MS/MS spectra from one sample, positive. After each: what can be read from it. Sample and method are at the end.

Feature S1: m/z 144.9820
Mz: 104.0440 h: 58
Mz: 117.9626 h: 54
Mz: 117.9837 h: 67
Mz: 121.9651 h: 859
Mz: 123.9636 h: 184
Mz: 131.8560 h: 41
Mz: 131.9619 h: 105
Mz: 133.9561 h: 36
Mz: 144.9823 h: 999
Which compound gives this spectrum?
Likely inorganic or metal-containing ion. Confidence 0.80. Retention 789 s.

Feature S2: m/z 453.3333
Mz: 187.0365 h: 418 ann: C9H8NaO3+
Mz: 188.0401 h: 22
Mz: 189.0438 h: 5
Mz: 205.0462 h: 37
Mz: 453.3336 h: 999 ann: precursor
Annotation?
Tentative composition C28H46NaO3+. Confidence 0.58. Retention 779 s.
Ranked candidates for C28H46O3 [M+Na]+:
- Cc1c(O)cc2c(c1C=O)OC(C)(CCCC(C)CCCC(C)CCCC(C)C)CC2: 11%
- Cc1cc(O)c(C=O)c2c1OC(C)(CCCC(C)CCCC(C)CCCC(C)C)CC2: 10%
- CC(=O)c1c(O)ccc2c1OC(C)(CCCC(C)CCCC(C)CCCC(C)C)CC2: 6%
- CC(=O)c1cc2c(cc1O)OC(C)(CCCC(C)CCCC(C)CCCC(C)C)CC2: 4%
- not listed: 69%

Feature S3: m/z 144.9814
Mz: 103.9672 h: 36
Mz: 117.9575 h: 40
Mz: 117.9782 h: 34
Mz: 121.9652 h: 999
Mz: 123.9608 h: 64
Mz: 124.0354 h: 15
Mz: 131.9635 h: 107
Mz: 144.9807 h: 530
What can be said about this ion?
Likely inorganic or metal-containing ion. Confidence 0.80. Retention 785 s.

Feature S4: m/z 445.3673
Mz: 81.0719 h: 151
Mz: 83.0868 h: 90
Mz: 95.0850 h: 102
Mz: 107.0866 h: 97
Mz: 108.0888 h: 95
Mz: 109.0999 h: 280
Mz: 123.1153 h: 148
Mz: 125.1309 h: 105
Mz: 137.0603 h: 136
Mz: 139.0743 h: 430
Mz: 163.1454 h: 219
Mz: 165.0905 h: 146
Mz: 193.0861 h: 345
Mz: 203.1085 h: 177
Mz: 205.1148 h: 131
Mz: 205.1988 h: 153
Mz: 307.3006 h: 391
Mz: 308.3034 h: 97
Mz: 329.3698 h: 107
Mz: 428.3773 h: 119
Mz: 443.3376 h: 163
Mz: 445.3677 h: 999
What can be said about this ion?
Composition C29H49O3+; not identified further. Retention 776 s.

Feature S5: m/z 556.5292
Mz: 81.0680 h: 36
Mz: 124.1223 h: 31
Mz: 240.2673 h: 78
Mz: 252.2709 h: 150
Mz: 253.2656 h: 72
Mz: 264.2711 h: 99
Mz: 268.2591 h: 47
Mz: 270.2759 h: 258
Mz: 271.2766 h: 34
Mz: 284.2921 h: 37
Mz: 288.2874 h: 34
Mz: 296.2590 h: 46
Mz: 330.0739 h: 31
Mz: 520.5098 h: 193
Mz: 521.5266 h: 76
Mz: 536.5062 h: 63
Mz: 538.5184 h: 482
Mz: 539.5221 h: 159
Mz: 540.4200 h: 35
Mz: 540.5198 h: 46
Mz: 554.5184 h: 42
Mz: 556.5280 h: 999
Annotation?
Composition C34H70NO4+; not identified further. A better scan would help confirm this. Retention 780 s.

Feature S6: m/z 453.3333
Mz: 155.0103 h: 8
Mz: 187.0365 h: 656 ann: C9H8NaO3+
Mz: 188.0412 h: 59
Mz: 205.0464 h: 54
Mz: 451.2255 h: 8
Mz: 451.3366 h: 7
Mz: 453.3332 h: 999 ann: precursor
Best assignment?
Tentative composition C28H46NaO3+. Confidence 0.58. Retention 775 s.
Ranked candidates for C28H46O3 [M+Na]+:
- Cc1c(O)cc2c(c1C=O)OC(C)(CCCC(C)CCCC(C)CCCC(C)C)CC2: 11%
- Cc1cc(O)c(C=O)c2c1OC(C)(CCCC(C)CCCC(C)CCCC(C)C)CC2: 10%
- CC(=O)c1c(O)ccc2c1OC(C)(CCCC(C)CCCC(C)CCCC(C)C)CC2: 6%
- CC(=O)c1cc2c(cc1O)OC(C)(CCCC(C)CCCC(C)CCCC(C)C)CC2: 4%
- not listed: 69%

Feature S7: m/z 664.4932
Mz: 85.1004 h: 42 ann: C6H13+
Mz: 95.0848 h: 46 ann: C7H11+
Mz: 202.1231 h: 49 ann: C13H16NO+
Mz: 211.2040 h: 41
Mz: 261.1860 h: 33
Mz: 337.1695 h: 44
Mz: 362.1828 h: 42
Mz: 383.1429 h: 39
Mz: 439.2018 h: 42
Mz: 495.2672 h: 36
Mz: 523.4731 h: 999
Mz: 524.4747 h: 318
Mz: 525.4847 h: 51
Mz: 551.3308 h: 128
Mz: 552.3427 h: 32
Mz: 607.3853 h: 124
Mz: 618.4947 h: 58
Mz: 628.4641 h: 36
Mz: 646.4851 h: 218
Mz: 647.4830 h: 101
Mz: 648.5042 h: 34
Mz: 664.4911 h: 467 ann: precursor
Identity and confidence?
Tentative composition C42H66NO5+. Confidence 0.73. Retention 789 s.

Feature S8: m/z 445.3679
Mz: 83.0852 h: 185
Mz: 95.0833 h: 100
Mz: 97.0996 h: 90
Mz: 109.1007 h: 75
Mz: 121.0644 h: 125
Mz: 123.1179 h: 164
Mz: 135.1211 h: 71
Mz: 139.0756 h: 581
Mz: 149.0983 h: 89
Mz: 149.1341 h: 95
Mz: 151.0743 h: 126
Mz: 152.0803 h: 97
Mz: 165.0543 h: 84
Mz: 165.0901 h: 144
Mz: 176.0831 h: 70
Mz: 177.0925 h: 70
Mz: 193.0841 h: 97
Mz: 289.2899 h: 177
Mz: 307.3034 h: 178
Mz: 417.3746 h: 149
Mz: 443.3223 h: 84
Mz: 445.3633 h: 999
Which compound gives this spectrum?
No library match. No formula scored well. Small ions: 139.0756 C8H11O2+, 121.0644 C8H9O+, 109.1007 C8H13+, 83.0852 C6H11+. Retention 777 s.

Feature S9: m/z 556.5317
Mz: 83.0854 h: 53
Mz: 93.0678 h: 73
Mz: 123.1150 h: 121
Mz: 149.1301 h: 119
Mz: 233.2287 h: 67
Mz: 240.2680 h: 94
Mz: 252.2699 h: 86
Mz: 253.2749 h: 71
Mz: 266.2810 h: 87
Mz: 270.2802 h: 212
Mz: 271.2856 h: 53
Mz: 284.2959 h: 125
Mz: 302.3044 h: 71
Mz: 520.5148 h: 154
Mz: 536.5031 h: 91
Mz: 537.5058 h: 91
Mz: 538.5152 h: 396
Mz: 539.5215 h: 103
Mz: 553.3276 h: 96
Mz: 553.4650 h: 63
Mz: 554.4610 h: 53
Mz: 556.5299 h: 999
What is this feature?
Tentative composition C34H70NO4+. A better scan would help confirm this. Retention 783 s.

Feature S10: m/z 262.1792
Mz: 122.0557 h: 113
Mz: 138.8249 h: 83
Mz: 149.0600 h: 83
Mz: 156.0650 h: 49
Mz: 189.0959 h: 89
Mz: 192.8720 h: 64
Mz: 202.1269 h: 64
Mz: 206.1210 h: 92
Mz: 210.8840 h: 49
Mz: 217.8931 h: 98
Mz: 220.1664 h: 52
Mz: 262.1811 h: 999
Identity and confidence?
Tentative composition C16H24NO2+. A better scan would help confirm this. Retention 778 s.

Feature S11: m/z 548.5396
Mz: 99.0771 h: 22
Mz: 115.9669 h: 22
Mz: 145.0997 h: 22
Mz: 193.0244 h: 19
Mz: 198.2191 h: 28
Mz: 201.1237 h: 22
Mz: 247.1404 h: 29
Mz: 250.2469 h: 22
Mz: 280.2634 h: 999 ann: C18H34NO+
Mz: 281.2652 h: 206
Mz: 282.2727 h: 38
Mz: 294.1508 h: 20
Mz: 308.2923 h: 24
Mz: 333.2812 h: 20
Mz: 355.1352 h: 40
Mz: 447.3802 h: 21
Mz: 477.4598 h: 24
Mz: 527.9946 h: 22
Mz: 530.4696 h: 21
Mz: 545.4569 h: 50
Mz: 546.2831 h: 21
Mz: 548.5374 h: 199 ann: precursor
What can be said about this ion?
Tentative composition C36H70NO2+. Confidence 0.73. Retention 783 s.

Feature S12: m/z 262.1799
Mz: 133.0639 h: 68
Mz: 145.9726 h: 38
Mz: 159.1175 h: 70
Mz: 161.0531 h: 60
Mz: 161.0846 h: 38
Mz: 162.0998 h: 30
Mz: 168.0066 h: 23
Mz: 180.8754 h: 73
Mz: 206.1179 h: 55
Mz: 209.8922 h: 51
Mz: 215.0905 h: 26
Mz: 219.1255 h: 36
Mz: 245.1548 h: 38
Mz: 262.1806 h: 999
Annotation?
Tentative composition C16H24NO2+. Retention 783 s.

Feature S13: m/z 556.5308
Mz: 97.0993 h: 22
Mz: 240.2670 h: 30
Mz: 252.2681 h: 101 ann: C17H34N+
Mz: 254.2488 h: 58
Mz: 254.2831 h: 37 ann: C17H36N+
Mz: 266.2824 h: 93
Mz: 267.2870 h: 30
Mz: 268.2649 h: 34
Mz: 270.2790 h: 98 ann: C17H36NO+
Mz: 284.2943 h: 232 ann: C18H38NO+
Mz: 285.2979 h: 79
Mz: 302.3018 h: 19
Mz: 520.5075 h: 254 ann: C34H66NO2+
Mz: 521.5084 h: 39
Mz: 536.5086 h: 44
Mz: 537.5025 h: 24
Mz: 538.5192 h: 454 ann: C34H68NO3+
Mz: 539.5223 h: 177
Mz: 540.5225 h: 24
Mz: 554.4200 h: 34
Mz: 554.5114 h: 27
Mz: 556.5295 h: 999 ann: precursor
Best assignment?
Probably Cer 34:0;O3, C34H69NO4, as [M+H]+. Confidence 0.84. Retention 788 s.

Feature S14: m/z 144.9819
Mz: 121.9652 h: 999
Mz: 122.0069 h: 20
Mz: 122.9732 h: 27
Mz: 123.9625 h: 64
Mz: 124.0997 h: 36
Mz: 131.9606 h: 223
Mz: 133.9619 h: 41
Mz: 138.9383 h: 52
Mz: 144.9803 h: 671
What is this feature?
Likely inorganic or metal-containing ion. Confidence 0.80. Retention 787 s.

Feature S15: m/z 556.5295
Mz: 223.1295 h: 11
Mz: 240.2661 h: 21
Mz: 241.2820 h: 11
Mz: 252.2681 h: 89 ann: C17H34N+
Mz: 253.2683 h: 12
Mz: 262.2536 h: 15
Mz: 268.2628 h: 31 ann: C17H34NO+
Mz: 270.2794 h: 141 ann: C17H36NO+
Mz: 271.2775 h: 19
Mz: 284.2926 h: 15
Mz: 288.2894 h: 35 ann: C17H38NO2+
Mz: 296.2606 h: 19
Mz: 302.3084 h: 11
Mz: 312.2863 h: 20
Mz: 502.5078 h: 25
Mz: 520.5179 h: 91
Mz: 521.5049 h: 23
Mz: 538.5182 h: 330 ann: C34H68NO3+
Mz: 539.5205 h: 88
Mz: 554.4405 h: 18
Mz: 554.4946 h: 12
Mz: 556.5293 h: 999 ann: precursor
Identity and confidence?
Probably Cer 34:0;O3, C34H69NO4, as [M+H]+. A better scan would help confirm this. Confidence 0.80. Retention 781 s.

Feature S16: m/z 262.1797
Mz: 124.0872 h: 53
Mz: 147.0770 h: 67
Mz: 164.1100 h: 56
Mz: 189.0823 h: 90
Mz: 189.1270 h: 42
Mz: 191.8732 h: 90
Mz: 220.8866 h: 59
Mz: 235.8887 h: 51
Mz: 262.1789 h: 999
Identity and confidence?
Tentative composition C16H24NO2+. Retention 782 s.

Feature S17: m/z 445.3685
Mz: 81.0695 h: 81 ann: C6H9+
Mz: 83.0833 h: 168
Mz: 97.1022 h: 83
Mz: 109.1007 h: 98 ann: C8H13+
Mz: 111.1158 h: 91 ann: C8H15+
Mz: 121.0653 h: 174 ann: C8H9O+
Mz: 125.1320 h: 85 ann: C9H17+
Mz: 135.1113 h: 92
Mz: 139.0747 h: 661 ann: C8H11O2+
Mz: 140.0760 h: 86
Mz: 149.0249 h: 137
Mz: 163.1474 h: 194 ann: C12H19+
Mz: 165.0918 h: 154
Mz: 217.1218 h: 89 ann: C14H17O2+
Mz: 289.2871 h: 249
Mz: 301.2167 h: 97 ann: C20H29O2+
Mz: 307.2996 h: 243 ann: C21H39O+
Mz: 390.2893 h: 105
Mz: 417.3855 h: 111
Mz: 427.3185 h: 81
Mz: 427.3577 h: 180 ann: C29H47O2+
Mz: 445.3654 h: 999 ann: precursor
What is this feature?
Tentative composition C29H49O3+. A better scan would help confirm this. Confidence 0.86. Retention 779 s.

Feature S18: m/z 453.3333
Mz: 187.0364 h: 650 ann: C9H8NaO3+
Mz: 188.0408 h: 46
Mz: 189.0393 h: 10
Mz: 205.0467 h: 45
Mz: 453.3340 h: 999 ann: precursor
Best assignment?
Tentative composition C28H46NaO3+. Confidence 0.58. Retention 778 s.
Ranked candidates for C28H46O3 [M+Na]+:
- Cc1c(O)cc2c(c1C=O)OC(C)(CCCC(C)CCCC(C)CCCC(C)C)CC2: 11%
- Cc1cc(O)c(C=O)c2c1OC(C)(CCCC(C)CCCC(C)CCCC(C)C)CC2: 10%
- CC(=O)c1c(O)ccc2c1OC(C)(CCCC(C)CCCC(C)CCCC(C)C)CC2: 6%
- CC(=O)c1cc2c(cc1O)OC(C)(CCCC(C)CCCC(C)CCCC(C)C)CC2: 4%
- not listed: 69%

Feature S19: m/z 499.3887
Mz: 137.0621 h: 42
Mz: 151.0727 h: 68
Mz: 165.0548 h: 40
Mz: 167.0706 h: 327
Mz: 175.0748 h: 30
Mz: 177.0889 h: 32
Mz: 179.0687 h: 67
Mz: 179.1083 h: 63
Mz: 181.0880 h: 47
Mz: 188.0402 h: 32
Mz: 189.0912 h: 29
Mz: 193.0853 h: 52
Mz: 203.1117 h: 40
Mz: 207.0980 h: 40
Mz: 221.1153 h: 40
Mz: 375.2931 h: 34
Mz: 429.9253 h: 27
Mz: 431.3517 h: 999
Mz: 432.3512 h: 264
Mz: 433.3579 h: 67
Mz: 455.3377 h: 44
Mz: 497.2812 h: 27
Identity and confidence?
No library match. Candidate ion formulas, none certain: C31H51N2O3+ 0.42. Small ions: 167.0706 C9H11O3+. Retention 776 s.

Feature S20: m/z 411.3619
Mz: 83.0495 h: 13 ann: C5H7O+
Mz: 83.0847 h: 11 ann: C6H11+
Mz: 95.0838 h: 11
Mz: 97.0650 h: 64 ann: C6H9O+
Mz: 109.0643 h: 100 ann: C7H9O+
Mz: 109.0998 h: 19
Mz: 110.0680 h: 11
Mz: 119.0814 h: 10
Mz: 121.0651 h: 12 ann: C8H9O+
Mz: 123.0812 h: 35 ann: C8H11O+
Mz: 136.1239 h: 11
Mz: 147.1169 h: 15 ann: C11H15+
Mz: 163.1466 h: 11
Mz: 171.1127 h: 10
Mz: 173.1334 h: 10
Mz: 177.1261 h: 14
Mz: 191.1819 h: 12
Mz: 271.2064 h: 15
Mz: 299.2386 h: 13
Mz: 313.2484 h: 22
Mz: 409.1787 h: 11
Mz: 411.3624 h: 999 ann: precursor
What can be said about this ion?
Likely formula C29H46O ([M+H]+, ion C29H47O+). Class: Steroids and steroid derivatives. Confidence 0.72. Retention 787 s.
Ranked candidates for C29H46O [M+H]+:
- Stigmasta-4,22-dien-3-one, CCC(C=CC(C)C1CCC2C3CCC4=CC(=O)CCC4(C)C3CCC12C)C(C)C: 12%
- C=C(CCC(C)C1CCC2C3CCC4=CC(=O)CCC4(C)C3CCC12C)C(C)(C)C: 8%
- CCC(=CCC(C)C)C(C)C1CCC2C3CCC4=CC(=O)CCC4(C)C3CCC12C: 7%
- C=C(C)C(C)(C)CCC(C)C1CCC2C3CCC4=CC(=O)CCC4(C)C3CCC12C: 7%
- CC(C)=C(C)CCC(C)C1CCC2C3C(C)CC4=CC(=O)CCC4(C)C3CCC12C: 5%
- not listed: 61%

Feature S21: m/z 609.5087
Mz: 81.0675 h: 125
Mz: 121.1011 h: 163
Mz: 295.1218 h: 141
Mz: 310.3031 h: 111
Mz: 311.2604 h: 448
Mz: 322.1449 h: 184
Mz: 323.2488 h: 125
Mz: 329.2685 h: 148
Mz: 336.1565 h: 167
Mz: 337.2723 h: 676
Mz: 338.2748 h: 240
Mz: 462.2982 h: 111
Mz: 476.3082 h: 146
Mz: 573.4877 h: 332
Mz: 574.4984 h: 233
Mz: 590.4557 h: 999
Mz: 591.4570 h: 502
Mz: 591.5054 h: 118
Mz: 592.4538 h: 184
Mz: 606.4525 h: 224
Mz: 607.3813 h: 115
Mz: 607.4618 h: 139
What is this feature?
Tentative composition C37H69O6+. Some main peaks are unassigned, so the spectrum may be mixed. Retention 780 s.

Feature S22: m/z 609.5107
Mz: 93.0715 h: 53
Mz: 135.1165 h: 97 ann: C10H15+
Mz: 165.1692 h: 40
Mz: 237.2205 h: 67 ann: C16H29O+
Mz: 250.2540 h: 45
Mz: 263.2390 h: 73
Mz: 311.2571 h: 558 ann: C19H35O3+
Mz: 312.2574 h: 91
Mz: 336.1601 h: 40
Mz: 337.2734 h: 999 ann: C21H37O3+
Mz: 338.2727 h: 125
Mz: 339.2817 h: 50
Mz: 547.3947 h: 60
Mz: 573.4857 h: 350 ann: C37H65O4+
Mz: 574.4919 h: 134
Mz: 590.4596 h: 198
Mz: 591.4588 h: 71
Mz: 591.5025 h: 153
Mz: 592.4755 h: 45
Mz: 593.4584 h: 40
Mz: 606.3954 h: 44
Mz: 607.4471 h: 61
Which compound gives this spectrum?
Composition C37H69O6+; not identified further. A better scan would help confirm this. Confidence 0.97. Retention 778 s.

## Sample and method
Sample origin: Mus musculus
Acquired on: Bruker impact HD (Q-TOF)
This injection: time: embryonic day 15.5
Study: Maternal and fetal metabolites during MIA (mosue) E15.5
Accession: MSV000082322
